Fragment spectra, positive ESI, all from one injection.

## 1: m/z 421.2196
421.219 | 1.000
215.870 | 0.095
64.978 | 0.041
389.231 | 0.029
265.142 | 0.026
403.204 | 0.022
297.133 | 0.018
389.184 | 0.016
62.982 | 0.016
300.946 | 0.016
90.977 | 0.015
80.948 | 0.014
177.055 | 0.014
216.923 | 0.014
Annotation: Tentative composition C21H34NaO7+. This scan alone may not settle the call. The spectrum may be mixed. RT 6.1 min. CE 40.

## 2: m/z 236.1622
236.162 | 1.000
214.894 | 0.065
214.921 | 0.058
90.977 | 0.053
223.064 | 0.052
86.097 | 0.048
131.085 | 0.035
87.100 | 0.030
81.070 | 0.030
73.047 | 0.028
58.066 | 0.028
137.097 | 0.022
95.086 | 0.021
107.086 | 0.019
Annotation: Fragments with one fitting formula: 95.086 C7H11+, 86.097 C5H12N+, 81.070 C6H9+, 58.066 C3H8N+. Often a marker: 86.097 (leucine or isoleucine immonium); isomers are possible. The spectrum may be mixed. RT 6.2 min. CE 40.

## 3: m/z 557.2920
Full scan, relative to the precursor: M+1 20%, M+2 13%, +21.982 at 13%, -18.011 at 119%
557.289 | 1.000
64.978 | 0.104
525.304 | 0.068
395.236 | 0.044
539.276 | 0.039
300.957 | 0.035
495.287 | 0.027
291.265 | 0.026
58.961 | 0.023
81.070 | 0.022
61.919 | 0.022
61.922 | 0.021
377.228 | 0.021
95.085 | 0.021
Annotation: Neutral losses: C6H12O6 to 377.228. Fragments with one fitting formula: 95.085 C7H11+, 81.070 C6H9+. RT 6.2 min. CE 40.

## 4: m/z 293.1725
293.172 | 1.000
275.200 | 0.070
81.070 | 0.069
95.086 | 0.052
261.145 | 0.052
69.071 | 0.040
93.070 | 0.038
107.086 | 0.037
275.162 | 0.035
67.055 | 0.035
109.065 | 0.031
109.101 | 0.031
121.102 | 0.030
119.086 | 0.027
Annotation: Likely formula C15H26O4 ([M+Na]+, ion C15H26NaO4+). (p = 0.72) The spectrum may be mixed. RT 6.1 min. CE 40.
Assigned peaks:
- m/z 293.172 C15H26NaO4+ (precursor)
- m/z 275.162 C15H24NaO3+ (loss of H2O)
- m/z 121.102 C9H13+
- m/z 119.086 C9H11+
- m/z 109.101 C8H13+
- m/z 109.065 C7H9O+
- m/z 107.086 C8H11+
- m/z 95.086 C7H11+
- m/z 93.070 C7H9+
- m/z 81.070 C6H9+
- m/z 69.071 C5H9+
- m/z 67.055 C5H7+

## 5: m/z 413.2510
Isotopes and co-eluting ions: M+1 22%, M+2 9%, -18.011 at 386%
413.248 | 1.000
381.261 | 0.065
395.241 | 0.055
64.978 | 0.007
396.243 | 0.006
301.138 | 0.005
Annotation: Neutral losses: H2O to 395.241. Candidate ion formulas, none certain: C20H38NaO7+ (score 0.72, explains 68%). If right, neutral C20H38O7, [M+Na]+. RT 6.2 min. CE 40.

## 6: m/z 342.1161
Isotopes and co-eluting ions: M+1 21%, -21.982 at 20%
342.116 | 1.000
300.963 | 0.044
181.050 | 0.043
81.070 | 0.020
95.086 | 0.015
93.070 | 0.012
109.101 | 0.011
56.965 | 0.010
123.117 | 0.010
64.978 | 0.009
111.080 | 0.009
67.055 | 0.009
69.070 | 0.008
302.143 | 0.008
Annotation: Fragments with one fitting formula: 123.117 C9H15+, 109.101 C8H13+, 95.086 C7H11+, 93.070 C7H9+, 81.070 C6H9+, 69.070 C5H9+, 67.055 C5H7+. RT 6.2 min. CE 40.

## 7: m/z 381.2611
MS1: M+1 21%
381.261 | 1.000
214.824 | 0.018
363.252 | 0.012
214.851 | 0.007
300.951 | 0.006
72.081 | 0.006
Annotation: Tentative composition C20H38NaO5+. This scan alone may not settle the call. RT 6.2 min. CE 40.

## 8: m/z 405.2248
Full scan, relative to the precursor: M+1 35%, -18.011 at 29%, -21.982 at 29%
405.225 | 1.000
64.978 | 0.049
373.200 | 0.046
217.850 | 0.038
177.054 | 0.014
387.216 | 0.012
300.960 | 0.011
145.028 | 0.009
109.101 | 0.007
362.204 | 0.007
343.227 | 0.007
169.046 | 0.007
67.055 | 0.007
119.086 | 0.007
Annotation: Tentative composition C21H34NaO6+. RT 6.1 min. CE 40.

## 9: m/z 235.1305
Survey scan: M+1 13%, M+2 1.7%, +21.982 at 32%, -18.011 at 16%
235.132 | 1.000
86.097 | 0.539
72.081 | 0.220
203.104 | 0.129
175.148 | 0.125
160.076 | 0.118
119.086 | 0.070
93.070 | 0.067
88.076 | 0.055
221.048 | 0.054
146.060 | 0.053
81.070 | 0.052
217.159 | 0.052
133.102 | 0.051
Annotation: Neutral losses: CH4O to 203.104. Fragments with one fitting formula: 93.070 C7H9+, 88.076 C4H10NO+, 86.097 C5H12N+, 81.070 C6H9+, 72.081 C4H10N+. Often a marker: 86.097 (leucine or isoleucine immonium); isomers are possible. RT 6.2 min. CE 40.

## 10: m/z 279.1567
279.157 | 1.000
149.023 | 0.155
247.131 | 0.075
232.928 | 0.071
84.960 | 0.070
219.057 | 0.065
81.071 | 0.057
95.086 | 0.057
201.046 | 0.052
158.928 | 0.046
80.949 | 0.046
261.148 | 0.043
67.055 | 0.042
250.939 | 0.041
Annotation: Tentative composition C14H24NaO4+. The call may need more than this one scan. The spectrum may be mixed. RT 6.2 min. CE 40.

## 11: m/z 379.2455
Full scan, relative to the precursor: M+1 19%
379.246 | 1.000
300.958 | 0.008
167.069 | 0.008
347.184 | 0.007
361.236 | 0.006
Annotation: Likely formula C20H36O5 ([M+Na]+, ion C20H36NaO5+). RT 6.2 min. CE 40.

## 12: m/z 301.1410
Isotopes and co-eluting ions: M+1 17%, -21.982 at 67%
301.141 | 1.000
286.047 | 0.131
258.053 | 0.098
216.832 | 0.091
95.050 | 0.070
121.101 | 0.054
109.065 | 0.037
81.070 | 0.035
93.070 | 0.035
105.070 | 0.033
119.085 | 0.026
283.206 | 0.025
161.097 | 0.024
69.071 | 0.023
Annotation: Tentative composition C16H22NaO4+. (p = 0.63). RT 6.2 min. CE 40.
Assigned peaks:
- m/z 301.141 C16H22NaO4+ (precursor)
- m/z 161.097 C11H13O+
- m/z 121.101 C9H13+
- m/z 119.085 C9H11+
- m/z 109.065 C7H9O+
- m/z 105.070 C8H9+
- m/z 95.050 C6H7O+
- m/z 93.070 C7H9+
- m/z 81.070 C6H9+
- m/z 69.071 C5H9+

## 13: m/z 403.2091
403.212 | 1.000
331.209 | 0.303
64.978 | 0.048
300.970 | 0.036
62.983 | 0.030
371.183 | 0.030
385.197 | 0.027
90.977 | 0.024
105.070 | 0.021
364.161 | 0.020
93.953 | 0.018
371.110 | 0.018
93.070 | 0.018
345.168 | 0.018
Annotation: Tentative composition C21H32NaO6+. The spectrum may be mixed. RT 6.1 min. CE 40.

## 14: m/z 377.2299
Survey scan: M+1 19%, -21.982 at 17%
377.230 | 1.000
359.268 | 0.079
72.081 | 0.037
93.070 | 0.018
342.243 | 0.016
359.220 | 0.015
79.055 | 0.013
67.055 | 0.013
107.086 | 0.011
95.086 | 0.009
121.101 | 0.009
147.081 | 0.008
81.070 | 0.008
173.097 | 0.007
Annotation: Tentative composition C20H34NaO5+. RT 6.2 min. CE 40.

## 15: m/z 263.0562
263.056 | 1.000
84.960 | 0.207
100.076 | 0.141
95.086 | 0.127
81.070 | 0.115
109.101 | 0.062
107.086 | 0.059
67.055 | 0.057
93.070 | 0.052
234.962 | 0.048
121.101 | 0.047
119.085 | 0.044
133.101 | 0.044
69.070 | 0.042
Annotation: Fragments with one fitting formula: 119.085 C9H11+, 107.086 C8H11+, 100.076 C5H10NO+, 93.070 C7H9+, 67.055 C5H7+. The spectrum may be mixed. RT 6.2 min. CE 40.

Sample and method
Species: Triticum aestivum
MS platform: Thermo Q Exactive HF-X Orbitrap
Extract: 80% methanol
Material: grain
Strain: Zhengmai 7698
Method: positive polarity, C18
Sample: sample source: wheat grains; chromatography: Reversed phase; Thermo Hypersil GOLD C18 (100 x 2.1mm, 1.9um)
Project: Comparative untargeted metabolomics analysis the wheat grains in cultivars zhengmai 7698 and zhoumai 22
